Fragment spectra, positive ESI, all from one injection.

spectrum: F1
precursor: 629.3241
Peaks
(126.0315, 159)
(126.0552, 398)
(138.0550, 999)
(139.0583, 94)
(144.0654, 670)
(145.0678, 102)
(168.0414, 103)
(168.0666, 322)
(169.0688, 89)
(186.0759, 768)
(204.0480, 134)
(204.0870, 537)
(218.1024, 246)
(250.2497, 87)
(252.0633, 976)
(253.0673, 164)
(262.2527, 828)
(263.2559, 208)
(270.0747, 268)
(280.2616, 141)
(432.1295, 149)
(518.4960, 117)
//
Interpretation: By mass alone: 144.0654 C6H10NO3+, 138.0550 C7H8NO2+, 126.0552 C6H8NO2+. No confident formula. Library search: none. RT 524 s.

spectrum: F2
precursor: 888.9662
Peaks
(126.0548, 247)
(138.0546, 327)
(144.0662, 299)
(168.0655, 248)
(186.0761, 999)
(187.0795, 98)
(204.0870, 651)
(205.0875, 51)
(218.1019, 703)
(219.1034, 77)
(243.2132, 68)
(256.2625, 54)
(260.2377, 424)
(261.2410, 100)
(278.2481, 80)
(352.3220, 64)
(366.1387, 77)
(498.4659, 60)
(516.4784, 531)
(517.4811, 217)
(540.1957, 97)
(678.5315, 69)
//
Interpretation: By mass alone: 168.0655 C8H10NO3+, 144.0662 C6H10NO3+, 126.0548 C6H8NO2+. No confident formula. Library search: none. RT 525 s.

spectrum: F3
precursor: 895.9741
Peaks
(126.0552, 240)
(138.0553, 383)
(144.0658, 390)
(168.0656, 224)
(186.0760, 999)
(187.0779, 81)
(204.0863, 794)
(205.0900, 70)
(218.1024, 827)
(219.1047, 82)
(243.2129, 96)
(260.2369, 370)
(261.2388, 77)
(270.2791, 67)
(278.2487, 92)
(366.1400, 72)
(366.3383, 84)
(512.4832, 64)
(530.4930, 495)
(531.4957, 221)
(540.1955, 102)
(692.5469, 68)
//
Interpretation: By mass alone: 168.0656 C8H10NO3+, 144.0658 C6H10NO3+, 138.0553 C7H8NO2+, 126.0552 C6H8NO2+. No confident formula. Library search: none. RT 537 s.

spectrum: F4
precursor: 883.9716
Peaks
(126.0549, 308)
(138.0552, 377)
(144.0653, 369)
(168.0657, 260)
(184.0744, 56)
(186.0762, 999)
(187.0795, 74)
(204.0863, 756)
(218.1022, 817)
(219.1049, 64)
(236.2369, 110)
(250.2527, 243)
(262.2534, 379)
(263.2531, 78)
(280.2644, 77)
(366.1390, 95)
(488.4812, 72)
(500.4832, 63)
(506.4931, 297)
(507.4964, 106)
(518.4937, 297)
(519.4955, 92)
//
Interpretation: By mass alone: 168.0657 C8H10NO3+, 144.0653 C6H10NO3+, 138.0552 C7H8NO2+, 126.0549 C6H8NO2+. No confident formula. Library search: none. RT 539 s.

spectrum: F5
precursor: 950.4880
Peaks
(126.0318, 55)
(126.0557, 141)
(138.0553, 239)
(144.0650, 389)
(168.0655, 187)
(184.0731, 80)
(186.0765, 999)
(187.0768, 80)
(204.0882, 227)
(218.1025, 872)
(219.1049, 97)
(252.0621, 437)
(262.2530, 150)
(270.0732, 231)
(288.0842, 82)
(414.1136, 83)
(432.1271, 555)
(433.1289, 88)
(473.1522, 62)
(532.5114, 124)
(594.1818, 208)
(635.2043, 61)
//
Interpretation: By mass alone: 168.0655 C8H10NO3+, 138.0553 C7H8NO2+, 126.0557 C6H8NO2+. No confident formula. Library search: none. RT 541 s.

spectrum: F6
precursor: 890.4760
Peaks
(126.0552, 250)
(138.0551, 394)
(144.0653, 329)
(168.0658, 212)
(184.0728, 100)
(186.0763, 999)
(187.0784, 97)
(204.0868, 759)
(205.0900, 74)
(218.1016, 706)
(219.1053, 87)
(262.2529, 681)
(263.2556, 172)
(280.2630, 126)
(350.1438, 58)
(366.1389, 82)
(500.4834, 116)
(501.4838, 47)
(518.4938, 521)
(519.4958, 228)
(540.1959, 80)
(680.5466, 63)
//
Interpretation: By mass alone: 168.0658 C8H10NO3+, 144.0653 C6H10NO3+, 138.0551 C7H8NO2+, 126.0552 C6H8NO2+. No confident formula. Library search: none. RT 542 s.

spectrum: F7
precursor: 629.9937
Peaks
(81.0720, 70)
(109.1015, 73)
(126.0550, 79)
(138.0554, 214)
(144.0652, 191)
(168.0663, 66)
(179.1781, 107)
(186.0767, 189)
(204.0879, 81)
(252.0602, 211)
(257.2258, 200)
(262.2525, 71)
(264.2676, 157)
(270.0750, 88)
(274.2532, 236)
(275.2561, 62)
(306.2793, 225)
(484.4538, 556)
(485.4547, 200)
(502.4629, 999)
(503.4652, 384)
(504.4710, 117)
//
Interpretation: By mass alone: 168.0663 C8H10NO3+, 144.0652 C6H10NO3+, 138.0554 C7H8NO2+, 126.0550 C6H8NO2+, 109.1015 C8H13+. No confident formula. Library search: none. RT 544 s.

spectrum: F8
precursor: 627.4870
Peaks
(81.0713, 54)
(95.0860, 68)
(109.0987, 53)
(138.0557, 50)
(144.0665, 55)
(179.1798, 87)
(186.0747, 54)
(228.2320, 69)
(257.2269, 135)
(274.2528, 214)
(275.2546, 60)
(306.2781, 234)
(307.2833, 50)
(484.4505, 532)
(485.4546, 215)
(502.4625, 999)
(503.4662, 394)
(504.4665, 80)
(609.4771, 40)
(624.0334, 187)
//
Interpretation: By mass alone: 138.0557 C7H8NO2+, 95.0860 C7H11+. Formula candidates: C40H64N2NaO2+ 0.08. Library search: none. RT 545 s.

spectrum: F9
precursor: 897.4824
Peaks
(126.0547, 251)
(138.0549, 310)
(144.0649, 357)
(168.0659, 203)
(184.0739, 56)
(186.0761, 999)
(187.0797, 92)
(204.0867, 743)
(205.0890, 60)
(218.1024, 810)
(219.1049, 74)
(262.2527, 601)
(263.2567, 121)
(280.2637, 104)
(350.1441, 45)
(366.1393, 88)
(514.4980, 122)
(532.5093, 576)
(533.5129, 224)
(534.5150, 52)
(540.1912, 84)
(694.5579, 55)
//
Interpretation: By mass alone: 168.0659 C8H10NO3+, 138.0549 C7H8NO2+. No confident formula. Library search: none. RT 554 s.

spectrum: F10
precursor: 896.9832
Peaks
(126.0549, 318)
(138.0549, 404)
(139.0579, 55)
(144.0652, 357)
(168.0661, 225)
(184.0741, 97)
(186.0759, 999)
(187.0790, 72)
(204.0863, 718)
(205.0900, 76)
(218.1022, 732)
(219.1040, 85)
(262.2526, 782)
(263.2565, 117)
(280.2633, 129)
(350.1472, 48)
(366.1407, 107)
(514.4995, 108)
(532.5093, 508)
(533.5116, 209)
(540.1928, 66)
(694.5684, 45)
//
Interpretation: By mass alone: 168.0661 C8H10NO3+, 144.0652 C6H10NO3+, 138.0549 C7H8NO2+, 126.0549 C6H8NO2+. No confident formula. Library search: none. RT 555 s.

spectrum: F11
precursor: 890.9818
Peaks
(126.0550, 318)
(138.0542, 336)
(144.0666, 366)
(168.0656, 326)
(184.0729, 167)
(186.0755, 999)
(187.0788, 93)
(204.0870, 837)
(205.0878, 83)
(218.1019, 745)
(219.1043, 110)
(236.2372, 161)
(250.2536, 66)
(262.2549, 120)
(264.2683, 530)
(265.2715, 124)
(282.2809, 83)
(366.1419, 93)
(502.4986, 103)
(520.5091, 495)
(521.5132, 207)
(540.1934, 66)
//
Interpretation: By mass alone: 168.0656 C8H10NO3+, 126.0550 C6H8NO2+. No confident formula. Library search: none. RT 559 s.

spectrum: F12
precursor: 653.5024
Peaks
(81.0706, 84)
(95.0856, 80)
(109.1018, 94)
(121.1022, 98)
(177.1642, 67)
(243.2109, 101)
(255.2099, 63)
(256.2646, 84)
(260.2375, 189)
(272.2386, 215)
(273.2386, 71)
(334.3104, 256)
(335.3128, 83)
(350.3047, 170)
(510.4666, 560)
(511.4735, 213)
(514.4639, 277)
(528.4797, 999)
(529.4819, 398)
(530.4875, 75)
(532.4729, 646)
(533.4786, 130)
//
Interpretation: By mass alone: 109.1018 C8H13+, 95.0856 C7H11+, 81.0706 C6H9+. No confident formula. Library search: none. RT 560 s.

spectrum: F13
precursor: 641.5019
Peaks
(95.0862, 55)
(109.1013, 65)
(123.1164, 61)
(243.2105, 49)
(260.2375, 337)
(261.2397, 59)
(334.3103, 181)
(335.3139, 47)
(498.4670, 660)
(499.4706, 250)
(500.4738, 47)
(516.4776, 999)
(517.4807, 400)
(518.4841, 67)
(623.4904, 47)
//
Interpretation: By mass alone: 123.1164 C9H15+, 109.1013 C8H13+, 95.0862 C7H11+. No confident formula. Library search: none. RT 573 s.

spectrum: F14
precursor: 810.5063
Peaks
(131.0858, 53) <C10H11+>
(145.1012, 44) <C11H13+>
(184.0733, 781)
(185.0762, 45)
(201.1638, 45) <C15H21+>
(328.2638, 57) <C22H34NO+>
(385.2738, 199) <C25H37O3+>
(386.2774, 58)
(669.4871, 999)
(670.4905, 513)
(671.4945, 115)
//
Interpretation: Ion formula C47H73NO8P+; adduct and structure open. Likely class: Glycerophospholipids. (p = 0.97). RT 585 s.

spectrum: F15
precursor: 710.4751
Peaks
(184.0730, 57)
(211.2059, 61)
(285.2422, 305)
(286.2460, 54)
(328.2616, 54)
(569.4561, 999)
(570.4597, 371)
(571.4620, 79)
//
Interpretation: Ion formula C39H69NO8P+; adduct and structure open. RT 588 s.

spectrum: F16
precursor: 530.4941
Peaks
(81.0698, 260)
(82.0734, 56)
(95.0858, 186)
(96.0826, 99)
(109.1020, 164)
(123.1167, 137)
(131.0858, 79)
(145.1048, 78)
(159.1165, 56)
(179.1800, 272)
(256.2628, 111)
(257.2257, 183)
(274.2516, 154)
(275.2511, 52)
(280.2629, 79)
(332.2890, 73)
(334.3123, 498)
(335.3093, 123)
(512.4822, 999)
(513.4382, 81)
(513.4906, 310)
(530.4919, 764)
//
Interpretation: Formula candidates: C35H64NO2+ 0.96. The first would be C35H63NO2 as [M+H]+. If C35H64NO2+: fragments: 512.4822 C35H62NO+, 334.3123 C22H40NO+, 280.2629 C18H34NO+, 179.1800 C13H23+, 159.1165 C12H15+, 131.0858 C10H11+, 123.1167 C9H15+, 109.1020 C8H13+, 95.0858 C7H11+, 81.0698 C6H9+. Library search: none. RT 590 s.

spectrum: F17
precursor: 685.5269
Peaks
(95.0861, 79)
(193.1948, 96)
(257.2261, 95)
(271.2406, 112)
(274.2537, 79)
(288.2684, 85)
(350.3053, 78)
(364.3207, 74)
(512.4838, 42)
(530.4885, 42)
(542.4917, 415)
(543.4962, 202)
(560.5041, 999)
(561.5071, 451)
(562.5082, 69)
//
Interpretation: By mass alone: 95.0861 C7H11+. Formula candidates: C40H69N4O5+ 0.13. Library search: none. RT 591 s.

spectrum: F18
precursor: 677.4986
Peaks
(130.0024, 148)
(148.0128, 751) <C6H5NaO3+•>
(149.0170, 39)
(184.0740, 171)
(236.2368, 90)
(237.2363, 57)
(260.2393, 81)
(282.2779, 75)
(311.2587, 155) <C19H35O3+>
(312.2608, 58)
(552.4760, 937)
(553.4762, 407)
(554.4780, 49)
(570.4862, 934)
(571.4902, 386)
(572.4921, 117)
(577.5226, 41)
(677.4979, 999) <C38H70NaO8+ precursor>
//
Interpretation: Best ion formula, uncertain: C38H70NaO8+. Another ion of the same compound would help confirm this. (p = 0.62). RT 593 s.

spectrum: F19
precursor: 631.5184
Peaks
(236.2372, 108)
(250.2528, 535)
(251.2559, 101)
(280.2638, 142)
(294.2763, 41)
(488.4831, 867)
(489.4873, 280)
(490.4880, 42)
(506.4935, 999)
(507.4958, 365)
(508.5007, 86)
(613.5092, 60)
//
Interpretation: Formula candidates: C42H67N2O2+ 0.31. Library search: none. RT 600 s.

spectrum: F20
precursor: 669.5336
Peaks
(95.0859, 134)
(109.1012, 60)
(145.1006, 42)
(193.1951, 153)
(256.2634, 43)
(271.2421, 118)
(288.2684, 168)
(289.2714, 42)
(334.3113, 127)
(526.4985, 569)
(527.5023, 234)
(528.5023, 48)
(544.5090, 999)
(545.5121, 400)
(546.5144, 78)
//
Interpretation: By mass alone: 109.1012 C8H13+, 95.0859 C7H11+. No confident formula. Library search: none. RT 617 s.

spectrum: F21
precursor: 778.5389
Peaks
(146.9817, 110)
(184.0734, 999)
(185.0762, 63)
(575.5026, 42) <C37H67O4+>
(597.4854, 94) <C32H70O7P+>
(721.4774, 97)
(778.5386, 81) <C44H77NO8P+ precursor>
//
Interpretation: Ion C44H77NO8P+, likely [M+H]+ of C44H76NO8P; structure open. Likely class: Glycerophospholipids. (p = 0.90). RT 632 s.

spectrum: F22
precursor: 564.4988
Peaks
(81.0711, 207)
(95.0865, 273) <C7H11+>
(109.1011, 153) <C8H13+>
(119.0853, 146) <C9H11+>
(123.1173, 198) <C9H15+>
(131.0865, 243) <C10H11+>
(133.1016, 214) <C10H13+>
(145.1004, 298) <C11H13+>
(147.1160, 176)
(159.1175, 243) <C12H15+>
(173.1333, 188) <C13H17+>
(179.1801, 316) <C13H23+>
(231.2092, 131)
(245.2268, 114) <C18H29+>
(257.2260, 855) <C19H29+>
(258.2281, 226)
(272.2563, 225)
(274.2529, 999) <C19H32N+>
(275.2436, 263)
(292.2642, 286) <C19H34NO+>
(368.3194, 141)
(546.4899, 125) <C35H64NO3+ (H2O lost)>
//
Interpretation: Ion C35H66NO4+, likely [M+H]+ of C35H65NO4; structure open. (p = 0.84). RT 634 s.

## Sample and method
Source given for the study: food metagenome
Acquired on: maXis
Preparation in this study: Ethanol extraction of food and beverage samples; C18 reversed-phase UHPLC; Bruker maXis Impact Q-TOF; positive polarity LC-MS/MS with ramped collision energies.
Material: food and beverage
Extract: ethanol
Method: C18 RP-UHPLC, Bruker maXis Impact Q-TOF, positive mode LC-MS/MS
Study: Global Foodomics dataset 3500
Tags: food
